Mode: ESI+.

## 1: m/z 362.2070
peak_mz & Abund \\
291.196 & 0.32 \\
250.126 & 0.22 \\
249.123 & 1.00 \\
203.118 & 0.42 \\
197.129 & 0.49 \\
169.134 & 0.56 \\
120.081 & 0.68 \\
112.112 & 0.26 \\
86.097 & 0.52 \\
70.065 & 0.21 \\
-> Likely formula C19H27N3O4 ([M+H]+, ion C19H28N3O4+). This scan alone may not settle the call. (p = 0.72). Retention 2.9 min.
Assigned peaks: 291.196 = C18H27O3+; 249.123 = C13H17N2O3+; 203.118 = C12H15N2O+; 197.129 = C10H17N2O2+; 169.134 = C9H17N2O+; 120.081 = C8H10N+; 112.112 = C7H14N+; 86.097 = C5H12N+; 70.065 = C4H8N+

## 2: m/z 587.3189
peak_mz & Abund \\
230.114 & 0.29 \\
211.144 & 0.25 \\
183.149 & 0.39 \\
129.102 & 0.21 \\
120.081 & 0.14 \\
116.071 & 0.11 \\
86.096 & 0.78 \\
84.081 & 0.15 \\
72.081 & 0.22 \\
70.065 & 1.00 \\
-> Likely formula C29H42N6O7 ([M+H]+, ion C29H43N6O7+). This scan alone may not settle the call. (p = 0.86). Retention 2.8 min.
Assigned peaks: 230.114 = C9H16N3O4+; 211.144 = C11H19N2O2+; 183.149 = C10H19N2O+; 129.102 = C6H13N2O+; 120.081 = C8H10N+; 116.071 = C5H10NO2+; 86.096 = C5H12N+; 84.081 = C5H10N+; 72.081 = C4H10N+; 70.065 = C4H8N+

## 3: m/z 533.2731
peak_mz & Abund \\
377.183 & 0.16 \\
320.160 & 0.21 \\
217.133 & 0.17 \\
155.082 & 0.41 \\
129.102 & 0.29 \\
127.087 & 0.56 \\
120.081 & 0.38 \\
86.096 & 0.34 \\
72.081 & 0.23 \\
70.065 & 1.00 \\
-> Likely formula C25H36N6O7 ([M+H]+, ion C25H37N6O7+). (p = 0.83). Retention 2.7 min.
Assigned peaks: 377.183 = C18H25N4O5+; 320.160 = C16H22N3O4+; 217.133 = C13H17N2O+; 155.082 = C7H11N2O2+; 129.102 = C6H13N2O+; 127.087 = C6H11N2O+; 120.081 = C8H10N+; 86.096 = C5H12N+; 72.081 = C4H10N+; 70.065 = C4H8N+

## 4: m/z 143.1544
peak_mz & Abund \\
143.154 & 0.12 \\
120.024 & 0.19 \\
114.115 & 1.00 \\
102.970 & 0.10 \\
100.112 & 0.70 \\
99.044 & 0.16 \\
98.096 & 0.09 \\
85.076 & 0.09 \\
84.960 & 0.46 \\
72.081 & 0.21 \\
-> Likely formula C8H18N2 ([M+H]+, ion C8H19N2+). (p = 0.84). Retention 2.9 min.
Assigned peaks: 143.154 = C8H19N2+ precursor; 100.112 = C6H14N+; 98.096 = C6H12N+; 85.076 = C4H9N2+; 72.081 = C4H10N+

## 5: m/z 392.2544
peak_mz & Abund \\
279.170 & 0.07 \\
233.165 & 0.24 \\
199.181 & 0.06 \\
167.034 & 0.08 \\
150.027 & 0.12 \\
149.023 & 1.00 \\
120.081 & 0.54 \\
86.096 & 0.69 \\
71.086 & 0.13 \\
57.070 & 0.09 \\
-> [M+H]+ of C21H33N3O4; a weak lead is Leu-Leu-Phe, CC(C)CC(N)C(=O)NC(CC(C)C)C(=O)NC(Cc1ccccc1)C(=O)O or something close to it. Likely class: Polypeptides. (p = 0.52). Retention 3.0 min.
Assigned peaks: 279.170 = C15H23N2O3+; 233.165 = C14H21N2O+; 199.181 = C11H23N2O+; 167.034 = C8H7O4+; 149.023 = C8H5O3+; 120.081 = C8H10N+; 86.096 = C5H12N+; 71.086 = C5H11+; 57.070 = C4H9+
Ranked candidates for C21H33N3O4 [M+H]+: Leu-Leu-Phe, CC(C)CC(N)C(=O)NC(CC(C)C)C(=O)NC(Cc1ccccc1)C(=O)O 23%; Leu-Ile-Phe, CCC(C)C(NC(=O)C(N)CC(C)C)C(=O)NC(Cc1ccccc1)C(=O)O 10%; Ile-Leu-Phe, CCC(C)C(N)C(=O)NC(CC(C)C)C(=O)NC(Cc1ccccc1)C(=O)O 6%; Ile-Ile-Phe, CCC(C)C(N)C(=O)NC(C(=O)NC(Cc1ccccc1)C(=O)O)C(C)CC 6%; other 55%

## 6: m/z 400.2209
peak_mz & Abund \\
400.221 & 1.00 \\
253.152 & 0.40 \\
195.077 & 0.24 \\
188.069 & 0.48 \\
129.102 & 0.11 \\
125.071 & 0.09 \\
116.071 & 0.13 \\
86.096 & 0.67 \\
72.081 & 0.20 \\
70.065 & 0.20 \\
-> Likely formula C20H31N3O4 ([M+Na]+, ion C20H31N3NaO4+). This scan alone may not settle the call. (p = 0.81). Retention 2.8 min.
Assigned peaks: 400.221 = C20H31N3NaO4+ precursor; 253.152 = C11H22N2NaO3+; 195.077 = C9H11N2O3+; 188.069 = C9H11NNaO2+; 129.102 = C6H13N2O+; 125.071 = C6H9N2O+; 116.071 = C5H10NO2+; 86.096 = C5H12N+; 72.081 = C4H10N+; 70.065 = C4H8N+

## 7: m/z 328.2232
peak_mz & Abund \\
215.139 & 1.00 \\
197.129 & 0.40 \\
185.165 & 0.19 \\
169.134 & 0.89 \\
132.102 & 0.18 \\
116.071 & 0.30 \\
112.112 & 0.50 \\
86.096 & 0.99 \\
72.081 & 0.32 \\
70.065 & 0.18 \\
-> Likely formula C16H29N3O4 ([M+H]+, ion C16H30N3O4+). Likely class: Carboxylic acids and derivatives. (p = 0.84). Retention 2.8 min.
Assigned peaks: 215.139 = C10H19N2O3+; 197.129 = C10H17N2O2+; 185.165 = C10H21N2O+; 169.134 = C9H17N2O+; 132.102 = C6H14NO2+; 116.071 = C5H10NO2+; 112.112 = C7H14N+; 86.096 = C5H12N+; 72.081 = C4H10N+; 70.065 = C4H8N+

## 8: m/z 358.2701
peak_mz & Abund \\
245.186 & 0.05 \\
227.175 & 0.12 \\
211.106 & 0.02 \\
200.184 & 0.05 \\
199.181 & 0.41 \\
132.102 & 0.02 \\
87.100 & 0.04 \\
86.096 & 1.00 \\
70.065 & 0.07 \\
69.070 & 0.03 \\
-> Likely formula C18H35N3O4 ([M+H]+, ion C18H36N3O4+). (p = 0.99). Retention 2.8 min.
Assigned peaks: 245.186 = C12H25N2O3+; 227.175 = C12H23N2O2+; 199.181 = C11H23N2O+; 86.096 = C5H12N+; 70.065 = C4H8N+
Ranked candidates for C18H35N3O4 [M+H]+: Leu-leu-leu, CC(C)CC(N)C(=O)NC(CC(C)C)C(=O)NC(CC(C)C)C(=O)O 15%; Ile-Ile-Ile, CCC(C)C(N)C(=O)NC(C(=O)NC(C(=O)O)C(C)CC)C(C)CC 4%; other 81%

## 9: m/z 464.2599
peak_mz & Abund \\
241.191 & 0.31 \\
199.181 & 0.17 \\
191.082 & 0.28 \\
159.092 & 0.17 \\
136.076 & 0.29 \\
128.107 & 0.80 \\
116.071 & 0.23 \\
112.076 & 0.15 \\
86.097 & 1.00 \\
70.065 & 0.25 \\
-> Fragments with one fitting formula: 159.092 C10H11N2+, 136.076 C8H10NO+, 128.107 C7H14NO+, 116.071 C5H10NO2+, 112.076 C6H10NO+, 86.097 C5H12N+, 70.065 C4H8N+. Possible markers: 159.092 (tryptophan immonium), 136.076 (tyrosine immonium), 86.097 (leucine or isoleucine immonium). Tentative formulas, best first: C20H38N3O9+ (score 0.23, explains 96%). Retention 2.7 min.

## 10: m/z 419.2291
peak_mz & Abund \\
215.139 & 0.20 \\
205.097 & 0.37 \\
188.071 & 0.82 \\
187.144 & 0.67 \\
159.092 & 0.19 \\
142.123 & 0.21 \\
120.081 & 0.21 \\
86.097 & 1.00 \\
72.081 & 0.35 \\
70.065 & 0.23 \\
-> [M+H]+ of C21H30N4O5; a weak lead is CCC(C)C(N)C(=O)NC(C(=O)NC(Cc1c[nH]c2ccccc12)C(=O)O)C(C)O or something close to it. Likely class: Polypeptides. (p = 0.52). Retention 2.8 min.
Assigned peaks: 215.139 = C10H19N2O3+; 205.097 = C11H13N2O2+; 188.071 = C11H10NO2+; 187.144 = C9H19N2O2+; 159.092 = C10H11N2+; 142.123 = C8H16NO+; 120.081 = C8H10N+; 86.097 = C5H12N+; 72.081 = C4H10N+; 70.065 = C4H8N+
Ranked candidates for C21H30N4O5 [M+H]+: CCC(C)C(N)C(=O)NC(C(=O)NC(Cc1c[nH]c2ccccc12)C(=O)O)C(C)O 34%; CCC(C)C(NC(=O)C(N)C(C)O)C(=O)NC(Cc1c[nH]c2ccccc12)C(=O)O 3%; other 63%

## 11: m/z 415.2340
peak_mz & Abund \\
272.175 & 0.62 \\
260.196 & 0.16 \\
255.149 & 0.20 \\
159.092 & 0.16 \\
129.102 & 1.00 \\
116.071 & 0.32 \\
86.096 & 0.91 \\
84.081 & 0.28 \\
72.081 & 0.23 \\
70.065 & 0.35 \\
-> [M+H]+ of C22H30N4O4; a weak lead is CCC(C)C(NC(=O)C(N)Cc1c[nH]c2ccccc12)C(=O)N1CCCC1C(=O)O or something close to it. Likely class: Carboxylic acids and derivatives. (p = 0.50). Retention 2.8 min.
Assigned peaks: 272.175 = C16H22N3O+; 260.196 = C12H26N3O3+; 255.149 = C16H19N2O+; 159.092 = C10H11N2+; 129.102 = C6H13N2O+; 116.071 = C5H10NO2+; 86.096 = C5H12N+; 84.081 = C5H10N+; 72.081 = C4H10N+; 70.065 = C4H8N+

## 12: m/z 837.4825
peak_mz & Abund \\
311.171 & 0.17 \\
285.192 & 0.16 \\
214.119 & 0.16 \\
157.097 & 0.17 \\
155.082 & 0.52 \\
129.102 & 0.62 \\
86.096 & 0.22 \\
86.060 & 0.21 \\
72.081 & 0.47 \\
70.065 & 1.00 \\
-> Fragments with one fitting formula: 157.097 C7H13N2O2+, 155.082 C7H11N2O2+, 129.102 C6H13N2O+, 86.096 C5H12N+, 86.060 C4H8NO+, 72.081 C4H10N+, 70.065 C4H8N+. Possible markers: 86.096 (leucine or isoleucine immonium), 70.065 (proline immonium). Retention 2.9 min.

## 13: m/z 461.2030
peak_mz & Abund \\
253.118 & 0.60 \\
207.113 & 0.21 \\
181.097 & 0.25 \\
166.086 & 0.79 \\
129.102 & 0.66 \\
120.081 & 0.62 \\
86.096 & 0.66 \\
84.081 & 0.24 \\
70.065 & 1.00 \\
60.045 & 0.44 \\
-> Likely formula C22H28N4O7 ([M+H]+, ion C22H29N4O7+). (p = 0.77). Retention 2.7 min.
Assigned peaks: 253.118 = C12H17N2O4+; 207.113 = C11H15N2O2+; 181.097 = C9H13N2O2+; 166.086 = C9H12NO2+; 129.102 = C6H13N2O+; 120.081 = C8H10N+; 86.096 = C5H12N+; 84.081 = C5H10N+; 70.065 = C4H8N+; 60.045 = C2H6NO+

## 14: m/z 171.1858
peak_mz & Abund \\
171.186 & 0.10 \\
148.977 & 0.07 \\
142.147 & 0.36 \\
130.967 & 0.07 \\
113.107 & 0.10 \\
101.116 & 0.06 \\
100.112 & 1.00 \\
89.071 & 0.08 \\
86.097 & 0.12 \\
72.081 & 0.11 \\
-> Likely formula C10H22N2 ([M+H]+, ion C10H23N2+). (p = 0.89). Retention 2.9 min.
Assigned peaks: 171.186 = C10H23N2+ precursor; 113.107 = C6H13N2+; 100.112 = C6H14N+; 86.097 = C5H12N+; 72.081 = C4H10N+
Ranked candidates for C10H22N2 [M+H]+: N,N,N',N'-tetraethylethene-1,2-diamine, CCN(C=CN(CC)CC)CC 17%; other 83%

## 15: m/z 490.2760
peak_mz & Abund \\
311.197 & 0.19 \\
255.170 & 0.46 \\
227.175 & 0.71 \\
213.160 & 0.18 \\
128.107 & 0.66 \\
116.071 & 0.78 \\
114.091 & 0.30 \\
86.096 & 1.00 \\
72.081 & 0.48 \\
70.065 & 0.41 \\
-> Likely formula C22H39N3O9 ([M+H]+, ion C22H40N3O9+). Likely class: Carboxylic acids and derivatives. (p = 0.90). Retention 2.8 min.
Assigned peaks: 311.197 = C16H27N2O4+; 255.170 = C13H23N2O3+; 227.175 = C12H23N2O2+; 213.160 = C11H21N2O2+; 128.107 = C7H14NO+; 116.071 = C5H10NO2+; 114.091 = C6H12NO+; 86.096 = C5H12N+; 72.081 = C4H10N+; 70.065 = C4H8N+

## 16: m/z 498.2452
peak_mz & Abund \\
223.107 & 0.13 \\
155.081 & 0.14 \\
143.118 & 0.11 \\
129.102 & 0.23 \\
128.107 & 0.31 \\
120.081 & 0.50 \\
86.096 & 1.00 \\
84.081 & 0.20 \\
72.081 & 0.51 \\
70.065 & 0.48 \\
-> Likely formula C23H35N3O9 ([M+H]+, ion C23H36N3O9+). This scan alone may not settle the call. (p = 0.71). Retention 3.0 min.
Assigned peaks: 223.107 = C11H15N2O3+; 155.081 = C7H11N2O2+; 143.118 = C7H15N2O+; 129.102 = C6H13N2O+; 128.107 = C7H14NO+; 120.081 = C8H10N+; 86.096 = C5H12N+; 84.081 = C5H10N+; 72.081 = C4H10N+; 70.065 = C4H8N+

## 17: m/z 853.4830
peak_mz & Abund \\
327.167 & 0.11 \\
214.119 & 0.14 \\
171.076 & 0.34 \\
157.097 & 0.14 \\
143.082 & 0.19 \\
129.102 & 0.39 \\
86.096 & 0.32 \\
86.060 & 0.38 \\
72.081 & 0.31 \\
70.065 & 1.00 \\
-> Fragments with one fitting formula: 171.076 C7H11N2O3+, 157.097 C7H13N2O2+, 143.082 C6H11N2O2+, 129.102 C6H13N2O+, 86.096 C5H12N+, 86.060 C4H8NO+, 72.081 C4H10N+, 70.065 C4H8N+. Possible markers: 86.096 (leucine or isoleucine immonium), 70.065 (proline immonium). Retention 2.8 min.

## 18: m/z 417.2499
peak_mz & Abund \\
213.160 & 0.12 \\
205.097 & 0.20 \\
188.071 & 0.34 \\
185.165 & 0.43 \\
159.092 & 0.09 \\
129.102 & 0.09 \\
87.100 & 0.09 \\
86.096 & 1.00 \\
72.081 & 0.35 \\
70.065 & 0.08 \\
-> [M+H]+ of C22H32N4O4; a weak lead is CCC(C)C(N)C(=O)NC(C(=O)NC(Cc1c[nH]c2ccccc12)C(=O)O)C(C)C or something close to it. Likely class: Polypeptides. (p = 0.53). Retention 2.9 min.
Assigned peaks: 213.160 = C11H21N2O2+; 205.097 = C11H13N2O2+; 188.071 = C11H10NO2+; 185.165 = C10H21N2O+; 159.092 = C10H11N2+; 129.102 = C6H13N2O+; 86.096 = C5H12N+; 72.081 = C4H10N+; 70.065 = C4H8N+
Ranked candidates for C22H32N4O4 [M+H]+: CCC(C)C(N)C(=O)NC(C(=O)NC(Cc1c[nH]c2ccccc12)C(=O)O)C(C)C 15%; CCC(C)C(NC(=O)C(N)C(C)C)C(=O)NC(Cc1c[nH]c2ccccc12)C(=O)O 8%; CC(C)CC(N)C(=O)NC(C(=O)NC(Cc1c[nH]c2ccccc12)C(=O)O)C(C)C 8%; other 69%

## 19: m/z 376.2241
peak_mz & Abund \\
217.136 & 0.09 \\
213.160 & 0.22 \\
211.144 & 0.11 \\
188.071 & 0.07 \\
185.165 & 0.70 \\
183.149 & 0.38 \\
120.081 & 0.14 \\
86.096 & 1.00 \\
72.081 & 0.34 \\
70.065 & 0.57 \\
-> Likely formula C20H29N3O4 ([M+H]+, ion C20H30N3O4+). (p = 0.72). Retention 2.8 min.
Assigned peaks: 213.160 = C11H21N2O2+; 211.144 = C11H19N2O2+; 188.071 = C11H10NO2+; 185.165 = C10H21N2O+; 183.149 = C10H19N2O+; 120.081 = C8H10N+; 86.096 = C5H12N+; 72.081 = C4H10N+; 70.065 = C4H8N+

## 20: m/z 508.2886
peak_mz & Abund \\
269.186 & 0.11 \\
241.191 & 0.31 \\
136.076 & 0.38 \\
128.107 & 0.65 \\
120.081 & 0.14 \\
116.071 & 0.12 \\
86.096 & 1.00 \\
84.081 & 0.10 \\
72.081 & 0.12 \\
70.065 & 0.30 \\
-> Ion formula probably C22H42N3O10+. This ion alone may not settle the call. (p = 0.54). Retention 2.8 min.
Assigned peaks: 269.186 = C14H25N2O3+; 241.191 = C13H25N2O2+; 136.076 = C8H10NO+; 128.107 = C7H14NO+; 120.081 = C8H10N+; 116.071 = C5H10NO2+; 86.096 = C5H12N+; 84.081 = C5H10N+; 72.081 = C4H10N+; 70.065 = C4H8N+

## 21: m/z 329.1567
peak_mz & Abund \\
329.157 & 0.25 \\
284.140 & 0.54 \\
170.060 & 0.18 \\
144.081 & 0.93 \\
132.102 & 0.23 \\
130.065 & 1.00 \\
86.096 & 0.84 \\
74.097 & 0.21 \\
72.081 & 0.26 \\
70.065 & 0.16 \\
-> Fragments with one fitting formula: 144.081 C10H10N+, 132.102 C6H14NO2+, 86.096 C5H12N+, 74.097 C4H12N+, 72.081 C4H10N+, 70.065 C4H8N+. Possible markers: 86.096 (leucine or isoleucine immonium), 70.065 (proline immonium). Retention 2.9 min.

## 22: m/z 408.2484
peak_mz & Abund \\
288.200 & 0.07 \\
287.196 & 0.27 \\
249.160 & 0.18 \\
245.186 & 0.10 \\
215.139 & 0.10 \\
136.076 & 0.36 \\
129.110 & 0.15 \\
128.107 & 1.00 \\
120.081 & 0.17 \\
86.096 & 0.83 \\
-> [M+H]+ of C21H33N3O5; a weak lead is Tyr-Leu-Ile, CCC(C)C(NC(=O)C(CC(C)C)NC(=O)C(N)Cc1ccc(O)cc1)C(=O)O or something close to it. (p = 0.51). Retention 2.8 min.
Assigned peaks: 287.196 = C14H27N2O4+; 249.160 = C14H21N2O2+; 245.186 = C12H25N2O3+; 215.139 = C10H19N2O3+; 136.076 = C8H10NO+; 128.107 = C7H14NO+; 120.081 = C8H10N+; 86.096 = C5H12N+

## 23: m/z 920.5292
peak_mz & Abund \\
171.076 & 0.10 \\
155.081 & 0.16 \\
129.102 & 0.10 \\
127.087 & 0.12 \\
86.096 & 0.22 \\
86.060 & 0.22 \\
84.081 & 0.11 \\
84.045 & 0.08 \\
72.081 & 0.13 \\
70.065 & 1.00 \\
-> Fragments with one fitting formula: 171.076 C7H11N2O3+, 155.081 C7H11N2O2+, 129.102 C6H13N2O+, 127.087 C6H11N2O+, 86.096 C5H12N+, 86.060 C4H8NO+, 84.081 C5H10N+, 84.045 C4H6NO+, 72.081 C4H10N+, 70.065 C4H8N+. Possible markers: 86.096 (leucine or isoleucine immonium), 70.065 (proline immonium). Retention 2.7 min.

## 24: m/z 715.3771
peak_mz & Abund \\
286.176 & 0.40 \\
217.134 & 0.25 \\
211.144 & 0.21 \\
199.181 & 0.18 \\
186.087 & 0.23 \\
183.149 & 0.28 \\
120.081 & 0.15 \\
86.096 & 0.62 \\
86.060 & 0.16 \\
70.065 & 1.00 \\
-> Ion formula probably C34H51N8O9+. (p = 0.57). Retention 2.8 min.
Assigned peaks: 286.176 = C13H24N3O4+; 217.134 = C13H17N2O+; 211.144 = C11H19N2O2+; 199.181 = C11H23N2O+; 186.087 = C7H12N3O3+; 183.149 = C10H19N2O+; 120.081 = C8H10N+; 86.096 = C5H12N+; 86.060 = C4H8NO+; 70.065 = C4H8N+

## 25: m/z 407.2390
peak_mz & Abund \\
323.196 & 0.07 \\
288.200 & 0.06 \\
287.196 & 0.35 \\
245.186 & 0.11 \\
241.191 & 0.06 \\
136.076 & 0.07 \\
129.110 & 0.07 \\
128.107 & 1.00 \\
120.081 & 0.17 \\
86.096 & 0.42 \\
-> Neutral losses: C6H10O5 to 245.186. Tentative formulas, best first: C18H35N2O8+ (score 0.54, explains 86%). If C18H35N2O8+: fragment formulas: 323.196 C17H27N2O4+, 287.196 C14H27N2O4+, 245.186 C12H25N2O3+, 241.191 C13H25N2O2+, 136.076 C8H10NO+, 128.107 C7H14NO+, 120.081 C8H10N+, 86.096 C5H12N+. Retention 2.8 min.

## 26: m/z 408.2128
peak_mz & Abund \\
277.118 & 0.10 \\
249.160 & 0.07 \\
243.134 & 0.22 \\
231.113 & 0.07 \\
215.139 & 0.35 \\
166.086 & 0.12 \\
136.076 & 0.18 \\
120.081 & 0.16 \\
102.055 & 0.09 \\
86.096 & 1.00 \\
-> [M+H]+ of C20H29N3O6; a weak lead is Ile-Glu-Phe, CCC(C)C(N)C(=O)NC(CCC(=O)O)C(=O)NC(Cc1ccccc1)C(=O)O or something close to it. (p = 0.52). Retention 2.7 min.
Assigned peaks: 277.118 = C14H17N2O4+; 249.160 = C14H21N2O2+; 243.134 = C11H19N2O4+; 231.113 = C13H15N2O2+; 215.139 = C10H19N2O3+; 166.086 = C9H12NO2+; 136.076 = C8H10NO+; 120.081 = C8H10N+; 102.055 = C4H8NO2+; 86.096 = C5H12N+
Ranked candidates for C20H29N3O6 [M+H]+: Ile-Glu-Phe, CCC(C)C(N)C(=O)NC(CCC(=O)O)C(=O)NC(Cc1ccccc1)C(=O)O 34%; Leu-Glu-Phe, CC(C)CC(N)C(=O)NC(CCC(=O)O)C(=O)NC(Cc1ccccc1)C(=O)O 9%; Glu-Ile-Phe, CCC(C)C(NC(=O)C(N)CCC(=O)O)C(=O)NC(Cc1ccccc1)C(=O)O 4%; other 53%

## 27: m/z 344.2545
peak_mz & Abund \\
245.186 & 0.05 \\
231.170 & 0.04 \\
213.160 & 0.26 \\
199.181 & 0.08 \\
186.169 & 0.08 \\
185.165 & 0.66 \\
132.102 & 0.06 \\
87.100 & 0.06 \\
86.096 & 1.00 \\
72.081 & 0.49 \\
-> [M+H]+ of C17H33N3O4; a weak lead is Val-Leu-Ile, CCC(C)C(NC(=O)C(CC(C)C)NC(=O)C(N)C(C)C)C(=O)O or something close to it. Likely class: Polypeptides. (p = 0.52). Retention 2.7 min.
Assigned peaks: 245.186 = C12H25N2O3+; 231.170 = C11H23N2O3+; 213.160 = C11H21N2O2+; 199.181 = C11H23N2O+; 185.165 = C10H21N2O+; 132.102 = C6H14NO2+; 86.096 = C5H12N+; 72.081 = C4H10N+
Ranked candidates for C17H33N3O4 [M+H]+: Val-Ile-Ile, CCC(C)C(NC(=O)C(NC(=O)C(N)C(C)C)C(C)CC)C(=O)O 6%; Val-Ile-Leu, CCC(C)C(NC(=O)C(N)C(C)C)C(=O)NC(CC(C)C)C(=O)O 4%; Val-Leu-Ile, CCC(C)C(NC(=O)C(CC(C)C)NC(=O)C(N)C(C)C)C(=O)O 3%; other 87%

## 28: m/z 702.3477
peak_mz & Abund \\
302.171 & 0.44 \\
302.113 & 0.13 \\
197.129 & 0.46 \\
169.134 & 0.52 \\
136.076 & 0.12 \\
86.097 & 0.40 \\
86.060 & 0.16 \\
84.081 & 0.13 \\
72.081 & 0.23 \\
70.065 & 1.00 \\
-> Likely formula C33H47N7O10 ([M+H]+, ion C33H48N7O10+). (p = 0.79). Retention 2.9 min.
Assigned peaks: 302.171 = C13H24N3O5+; 302.113 = C15H16N3O4+; 197.129 = C10H17N2O2+; 169.134 = C9H17N2O+; 136.076 = C8H10NO+; 86.097 = C5H12N+; 86.060 = C4H8NO+; 84.081 = C5H10N+; 72.081 = C4H10N+; 70.065 = C4H8N+
Ranked candidates for C33H47N7O10 [M+H]+: CC(C)C(NC(=O)C1CCCN1C(=O)C(NC(=O)C(Cc1c[nH]c2ccccc12)NC(=O)C(N)CC(=O)O)C(C)C)C(=O)NC(CO)C(=O)O (in silico) 10%; other 90%

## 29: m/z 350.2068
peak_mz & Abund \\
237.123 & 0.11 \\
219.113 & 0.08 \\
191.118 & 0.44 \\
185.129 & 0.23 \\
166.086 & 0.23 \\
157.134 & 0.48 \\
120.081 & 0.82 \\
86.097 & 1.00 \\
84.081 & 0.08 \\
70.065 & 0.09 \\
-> [M+H]+ of C18H27N3O4; a weak lead is Ala-Phe-Ile, CCC(C)C(NC(=O)C(Cc1ccccc1)NC(=O)C(C)N)C(=O)O or something close to it. (p = 0.51). Retention 2.7 min.
Assigned peaks: 237.123 = C12H17N2O3+; 219.113 = C12H15N2O2+; 191.118 = C11H15N2O+; 185.129 = C9H17N2O2+; 166.086 = C9H12NO2+; 157.134 = C8H17N2O+; 120.081 = C8H10N+; 86.097 = C5H12N+; 84.081 = C5H10N+; 70.065 = C4H8N+
Ranked candidates for C18H27N3O4 [M+H]+: Ala-Phe-Leu, CC(C)CC(NC(=O)C(Cc1ccccc1)NC(=O)C(C)N)C(=O)O 16%; Ala-Phe-Ile, CCC(C)C(NC(=O)C(Cc1ccccc1)NC(=O)C(C)N)C(=O)O 12%; other 72%

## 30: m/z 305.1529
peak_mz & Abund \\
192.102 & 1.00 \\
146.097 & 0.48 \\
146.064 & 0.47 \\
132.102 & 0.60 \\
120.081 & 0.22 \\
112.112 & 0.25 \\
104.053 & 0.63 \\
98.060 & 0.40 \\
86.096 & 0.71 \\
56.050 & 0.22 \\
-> [M+H]+ of C13H24N2O4S; a weak lead is N-acetyl-methionyl-leucine, CSCCC(NC(C)=O)C(=O)NC(CC(C)C)C(=O)O or something close to it. Likely class: Carboxylic acids and derivatives. (p = 0.51). Retention 3.0 min.
Assigned peaks: 192.102 = C11H14NO2+; 146.097 = C10H12N+; 146.064 = C6H12NOS+; 132.102 = C6H14NO2+; 120.081 = C8H10N+; 112.112 = C7H14N+; 104.053 = C4H10NS+; 98.060 = C5H8NO+; 86.096 = C5H12N+; 56.050 = C3H6N+
Ranked candidates for C13H24N2O4S [M+H]+: N-acetyl-methionyl-leucine, CSCCC(NC(C)=O)C(=O)NC(CC(C)C)C(=O)O 30%; N-acetyl-methionyl-isoleucine, CCC(C)C(NC(=O)C(CCSC)NC(C)=O)C(=O)O 16%; other 54%

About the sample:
Sample origin: Bacteroides fragilis
Mass spectrometer: Q Exactive
Preparation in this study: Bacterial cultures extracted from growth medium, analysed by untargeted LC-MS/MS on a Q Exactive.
This injection: strain: G000009925 | Bacteroides fragilis NCTC 9343; treatment: bile acids added; material: bacterial culture; time: 72 h
Dataset: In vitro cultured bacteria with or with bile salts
